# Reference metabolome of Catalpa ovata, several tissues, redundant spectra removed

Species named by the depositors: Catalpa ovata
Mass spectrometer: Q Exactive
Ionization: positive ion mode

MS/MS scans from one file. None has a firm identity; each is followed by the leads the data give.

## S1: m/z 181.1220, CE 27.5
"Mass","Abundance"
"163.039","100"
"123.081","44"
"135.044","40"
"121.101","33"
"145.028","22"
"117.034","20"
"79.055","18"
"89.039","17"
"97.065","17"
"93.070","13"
The ion is C11H17O2+. Some main peaks are unassigned, so the spectrum may be mixed.

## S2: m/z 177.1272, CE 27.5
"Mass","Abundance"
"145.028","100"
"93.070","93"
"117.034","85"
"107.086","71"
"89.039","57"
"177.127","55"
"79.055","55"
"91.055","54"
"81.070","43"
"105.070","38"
The ion is C12H17O+.
Annotated peaks: 177.127 C12H17O+ (precursor); 107.086 C8H11+ (C4H6O lost); 105.070 C8H9+ (C4H8O lost); 93.070 C7H9+ (C5H8O lost); 91.055 C7H7+ (C5H10O lost); 89.039 C7H5+ (C5H12O lost); 81.070 C6H9+ (C6H8O lost); 79.055 C6H7+ (C6H10O lost)

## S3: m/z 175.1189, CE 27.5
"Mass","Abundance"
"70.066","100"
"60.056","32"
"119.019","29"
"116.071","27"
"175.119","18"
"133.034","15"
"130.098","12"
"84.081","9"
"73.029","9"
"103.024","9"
Likely Arginine, NC(N)=NCCCC(N)C(=O)O (C6H14N4O2, [M+H]+). Class: Carboxylic acids and derivatives.
Annotated peaks: 175.119 C6H15N4O2+ (precursor); 130.098 C5H12N3O+ (CH3NO lost); 116.071 C5H10NO2+ (*CCCC(N)C(=O)O); 84.081 C5H10N+ (CH5N3O2 lost); 73.029 C3H5O2+; 70.066 C4H8N+
Ranked candidates for C6H14N4O2 [M+H]+: Arginine, NC(N)=NCCCC(N)C(=O)O (0.83); other (0.17)

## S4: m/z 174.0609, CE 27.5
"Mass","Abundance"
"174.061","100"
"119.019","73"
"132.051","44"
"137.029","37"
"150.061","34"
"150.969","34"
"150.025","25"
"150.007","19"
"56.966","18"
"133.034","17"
Precursor loses C2H2O to 132.051.

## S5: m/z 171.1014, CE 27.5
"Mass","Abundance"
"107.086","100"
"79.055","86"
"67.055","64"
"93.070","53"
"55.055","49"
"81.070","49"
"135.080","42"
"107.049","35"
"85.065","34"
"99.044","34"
Ion formula probably C9H15O3+. This spectrum alone may not be enough to confirm it.
Annotated peaks: 135.080 C9H11O+ (2 H2O lost); 107.086 C8H11+ (CH2O2 + H2O lost); 107.049 C7H7O+ (C2H8O2 lost); 99.044 C5H7O2+ (C4H8O lost); 93.070 C7H9+ (C2H6O3 lost); 85.065 C5H9O+ (C4H6O2 lost); 81.070 C6H9+ (C3H6O3 lost); 79.055 C6H7+ (C3H8O3 lost); 67.055 C5H7+; 55.055 C4H7+

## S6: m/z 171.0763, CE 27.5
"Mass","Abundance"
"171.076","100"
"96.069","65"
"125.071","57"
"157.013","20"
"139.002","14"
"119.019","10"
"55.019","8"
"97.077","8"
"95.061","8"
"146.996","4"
Tentatively 1-methyl-5-imidazolelactic acid, Cn1cncc1CC(O)C(=O)O (C7H10N2O3, [M+H]+).
Annotated peaks: 171.076 C7H11N2O3+ (precursor); 125.071 C6H9N2O+ (CH2O2 lost); 97.077 C5H9N2+ (C2H2O3 lost); 95.061 C5H7N2+ (C2H4O3 lost); 55.019 C3H3O+
Ranked candidates for C7H10N2O3 [M+H]+: 1-methyl-5-imidazolelactic acid, Cn1cncc1CC(O)C(=O)O (0.51); 2-hydroxy-3-(1-methylimidazol-4-yl)propanoic acid, Cn1cnc(CC(O)C(=O)O)c1 (0.07); other (0.42)

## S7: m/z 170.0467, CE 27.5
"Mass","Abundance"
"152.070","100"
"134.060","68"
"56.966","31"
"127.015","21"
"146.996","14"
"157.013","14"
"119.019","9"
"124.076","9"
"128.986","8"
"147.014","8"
Not annotated.

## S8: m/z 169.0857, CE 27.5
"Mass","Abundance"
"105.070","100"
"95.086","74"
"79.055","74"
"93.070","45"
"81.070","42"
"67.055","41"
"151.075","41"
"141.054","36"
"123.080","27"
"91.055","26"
Ion formula probably C9H13O3+. This spectrum alone may not be enough to confirm it.
Annotated peaks: 151.075 C9H11O2+ (H2O lost); 141.054 C7H9O3+ (C2H4 lost); 123.080 C8H11O+ (CH2O2 lost); 105.070 C8H9+ (CH2O2 + H2O lost); 95.086 C7H11+ (C2H2O3 lost); 93.070 C7H9+ (C2H4O3 lost); 91.055 C7H7+ (C2H6O3 lost); 81.070 C6H9+ (C3H4O3 lost); 79.055 C6H7+ (C3H6O3 lost); 67.055 C5H7+
